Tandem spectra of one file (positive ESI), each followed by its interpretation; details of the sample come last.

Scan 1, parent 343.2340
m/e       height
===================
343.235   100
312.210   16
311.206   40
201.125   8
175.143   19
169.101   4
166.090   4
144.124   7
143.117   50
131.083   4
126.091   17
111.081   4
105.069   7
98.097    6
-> Neutral losses: CH4O to 311.206. Fragments: 311.206 C15H27N4O3+, 143.117 C7H15N2O+, 126.091 C7H12NO+. Likely formula C16H30N4O4 ([M+H]+, ion C16H31N4O4+). Confidence 0.86. It comes off at 3.1 min.
Structure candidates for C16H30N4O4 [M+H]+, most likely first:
  COC(=O)NCCCCCCNC(=O)NCCCCCCN=C=O (in silico): 18%
  not listed: 82%

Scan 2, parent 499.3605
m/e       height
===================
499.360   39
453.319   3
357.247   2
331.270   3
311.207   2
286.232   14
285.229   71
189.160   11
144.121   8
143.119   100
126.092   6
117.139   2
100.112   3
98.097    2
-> Fragments with one fitting formula: 143.119 C7H15N2O+, 126.092 C7H12NO+. No confident formula. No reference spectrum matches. It comes off at 3.1 min.

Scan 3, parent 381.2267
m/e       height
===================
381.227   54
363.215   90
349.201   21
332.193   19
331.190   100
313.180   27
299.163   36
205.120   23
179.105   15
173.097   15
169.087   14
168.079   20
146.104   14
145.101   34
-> Neutral losses: H2O to 363.215, CH4O to 349.201. Fragments: 363.215 C21H31O5+, 331.190 C20H27O4+, 299.163 C19H23O3+. Likely formula C21H32O6 ([M+H]+, ion C21H33O6+). Confidence 0.90. It comes off at 3.0 min.

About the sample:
Organism or sample type: Cyanobacteria
Mass spectrometer: maXis
Project: Cyanobacteria Plate 32 33 34
